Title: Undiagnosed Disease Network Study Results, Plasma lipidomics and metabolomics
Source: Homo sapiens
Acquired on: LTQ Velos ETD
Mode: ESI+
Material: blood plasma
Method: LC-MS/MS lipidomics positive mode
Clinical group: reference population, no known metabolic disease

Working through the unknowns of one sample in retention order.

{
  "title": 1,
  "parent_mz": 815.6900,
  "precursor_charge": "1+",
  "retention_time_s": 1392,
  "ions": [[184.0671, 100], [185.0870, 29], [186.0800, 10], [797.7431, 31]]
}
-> Best ion formula, uncertain: C47H94N2O6P+. What was isolated is the M+2 isotope of that ion.

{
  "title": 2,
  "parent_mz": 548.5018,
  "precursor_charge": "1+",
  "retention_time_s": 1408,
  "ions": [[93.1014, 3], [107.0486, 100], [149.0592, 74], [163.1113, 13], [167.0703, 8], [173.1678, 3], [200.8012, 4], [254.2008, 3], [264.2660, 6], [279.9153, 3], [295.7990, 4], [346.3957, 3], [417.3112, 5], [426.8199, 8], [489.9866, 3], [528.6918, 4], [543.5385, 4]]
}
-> [M+NH4]+ of C35H62O3; probably Irganox 1076, CCCCCCCCCCCCCCCCCCOC(=O)CCc1cc(C(C)(C)C)c(O)c(C(C)(C)C)c1 or a near isomer. This scan alone may not settle the call.
Peaks: 167.0703: C9H11O3+; 163.1113: C11H15O+; 149.0592: C9H9O2+; 107.0486: C7H7O+
Possible structures for C35H62O3 [M+NH4]+ (probability): Irganox 1076, CCCCCCCCCCCCCCCCCCOC(=O)CCc1cc(C(C)(C)C)c(O)c(C(C)(C)C)c1 (35%); docosyl 3-(3-tert-butyl-4-hydroxyphenyl)propanoate, CCCCCCCCCCCCCCCCCCCCCCOC(=O)CCc1ccc(O)c(C(C)(C)C)c1 (11%); hexacosyl 3-(4-hydroxyphenyl)propanoate, CCCCCCCCCCCCCCCCCCCCCCCCCCOC(=O)CCc1ccc(O)cc1 (6%); CCCCCCCCCCCCCCC(CCC)OC(=O)CCc1cc(C(C)(C)C)c(O)c(C(C)(C)C)c1 (4%); CCCCCCCCCCCC(CCCCCC)OC(=O)CCc1cc(C(C)(C)C)c(O)c(C(C)(C)C)c1 (3%); other (41%)

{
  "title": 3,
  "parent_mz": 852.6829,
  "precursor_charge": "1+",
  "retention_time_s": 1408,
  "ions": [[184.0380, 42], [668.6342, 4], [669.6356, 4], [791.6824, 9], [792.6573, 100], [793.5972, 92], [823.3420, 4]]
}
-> Best ion formula, uncertain: C50H95NO7P+. This scan alone may not settle the call.

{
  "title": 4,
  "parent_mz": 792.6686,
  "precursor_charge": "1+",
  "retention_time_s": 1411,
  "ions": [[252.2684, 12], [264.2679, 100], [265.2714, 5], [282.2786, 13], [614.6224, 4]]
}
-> Probably HexCer 42:2;O2, C48H91NO8, as [M+H-H2O]+.
Peaks: 614.6224: C42H80NO+; 282.2786: C18H36NO+; 264.2679: C18H34N+; 252.2684: C17H34N+

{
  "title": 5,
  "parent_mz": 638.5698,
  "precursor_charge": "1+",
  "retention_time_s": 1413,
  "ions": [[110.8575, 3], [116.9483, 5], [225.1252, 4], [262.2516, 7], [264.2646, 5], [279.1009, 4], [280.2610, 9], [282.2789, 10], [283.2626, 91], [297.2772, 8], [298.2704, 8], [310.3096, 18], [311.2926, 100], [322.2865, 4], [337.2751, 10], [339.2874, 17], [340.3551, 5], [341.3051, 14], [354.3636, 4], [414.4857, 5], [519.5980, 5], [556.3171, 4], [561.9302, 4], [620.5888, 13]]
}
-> Ion C39H76NO5+, likely [M+NH4]+ of C39H72O5; structure open. Class: Glycerolipids.
Peaks: 341.3051: C21H41O3+; 339.2874: C21H39O3+; 311.2926: C20H39O2+; 310.3096: C20H40NO+; 297.2772: C19H37O2+; 283.2626: C18H35O2+; 282.2789: C18H36NO+; 262.2516: C18H32N+

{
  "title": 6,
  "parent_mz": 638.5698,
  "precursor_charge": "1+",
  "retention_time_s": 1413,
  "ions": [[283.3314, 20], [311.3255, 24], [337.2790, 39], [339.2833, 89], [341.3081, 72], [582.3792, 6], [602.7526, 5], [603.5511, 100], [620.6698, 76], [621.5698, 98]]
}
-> Composition C39H76NO5+; not identified further.

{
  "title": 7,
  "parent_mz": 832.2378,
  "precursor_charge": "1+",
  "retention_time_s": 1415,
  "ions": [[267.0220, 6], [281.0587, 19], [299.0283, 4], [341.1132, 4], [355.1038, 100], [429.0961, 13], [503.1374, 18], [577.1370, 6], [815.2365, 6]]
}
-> Likely siloxane background ion. This scan alone may not settle the call.

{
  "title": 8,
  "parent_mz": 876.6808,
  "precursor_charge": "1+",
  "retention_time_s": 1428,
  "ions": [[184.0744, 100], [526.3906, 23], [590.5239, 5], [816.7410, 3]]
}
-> Ion C52H95NO7P+, likely [M+H]+ of C52H94NO7P; structure open. Class: Glycerophospholipids.
Peaks: 590.5239: C34H73NO4P+; 184.0744: C12H10NO+

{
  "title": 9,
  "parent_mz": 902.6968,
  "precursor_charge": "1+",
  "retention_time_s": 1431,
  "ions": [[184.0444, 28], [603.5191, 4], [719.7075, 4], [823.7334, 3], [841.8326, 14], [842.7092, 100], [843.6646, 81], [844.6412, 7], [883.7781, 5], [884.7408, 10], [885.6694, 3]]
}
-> Best ion formula, uncertain: C54H97NO7P+. This scan alone may not settle the call.

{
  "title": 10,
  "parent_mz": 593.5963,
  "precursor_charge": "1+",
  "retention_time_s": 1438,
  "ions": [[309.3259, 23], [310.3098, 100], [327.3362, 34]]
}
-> [M+H]+ of C38H76N2O2; probably CCCCCCCCCCCCCCCCCC(=O)NCCNC(=O)CCCCCCCCCCCCCCCCC or a near isomer.
Peaks: 327.3362: C20H43N2O+; 310.3098: C20H40NO+; 309.3259: C20H41N2+
Possible structures for C38H76N2O2 [M+H]+ (probability): CCCCCCCCCCCCCCCCCC(=O)NCCNC(=O)CCCCCCCCCCCCCCCCC (75%); other (25%)

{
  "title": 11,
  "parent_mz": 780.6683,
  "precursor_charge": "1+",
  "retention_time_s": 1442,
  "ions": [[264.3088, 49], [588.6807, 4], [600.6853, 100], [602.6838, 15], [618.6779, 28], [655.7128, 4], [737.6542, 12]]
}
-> Composition C47H90NO7+; not identified further. This scan alone may not settle the call. Some main peaks are unassigned, so the spectrum may be mixed.

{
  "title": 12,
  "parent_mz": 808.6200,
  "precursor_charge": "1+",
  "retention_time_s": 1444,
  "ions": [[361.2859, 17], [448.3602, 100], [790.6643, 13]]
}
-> Composition C47H87NO7P+; not identified further. This scan alone may not settle the call.

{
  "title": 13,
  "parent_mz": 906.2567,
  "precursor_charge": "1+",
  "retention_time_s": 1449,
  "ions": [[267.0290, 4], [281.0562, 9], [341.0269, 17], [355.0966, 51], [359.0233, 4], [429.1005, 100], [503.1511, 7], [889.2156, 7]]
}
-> Likely siloxane background ion. This scan alone may not settle the call.

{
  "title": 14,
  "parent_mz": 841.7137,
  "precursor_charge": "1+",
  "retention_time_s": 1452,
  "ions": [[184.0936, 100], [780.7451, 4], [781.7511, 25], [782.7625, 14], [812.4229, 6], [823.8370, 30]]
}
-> Best ion formula, uncertain: C49H98N2O6P+. This scan alone may not settle the call.

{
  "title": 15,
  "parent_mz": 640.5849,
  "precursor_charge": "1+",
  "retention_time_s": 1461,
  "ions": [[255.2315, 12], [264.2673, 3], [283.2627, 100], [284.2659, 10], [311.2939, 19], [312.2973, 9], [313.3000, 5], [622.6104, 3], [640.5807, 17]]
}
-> Best ion formula, uncertain: C39H78NO5+.
Peaks: 640.5807: C39H78NO5+ precursor; 311.2939: C20H39O2+; 283.2627: C18H35O2+; 255.2315: C16H31O2+

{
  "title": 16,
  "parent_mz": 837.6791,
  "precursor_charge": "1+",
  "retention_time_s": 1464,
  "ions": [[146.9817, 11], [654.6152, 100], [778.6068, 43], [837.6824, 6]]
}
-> Probably SM 42:1;O2, C47H95N2O6P, as [M+Na]+.
Peaks: 837.6824: C47H95N2NaO6P+ precursor; 778.6068: C44H86NNaO6P+; 146.9817: C2H5NaO4P+
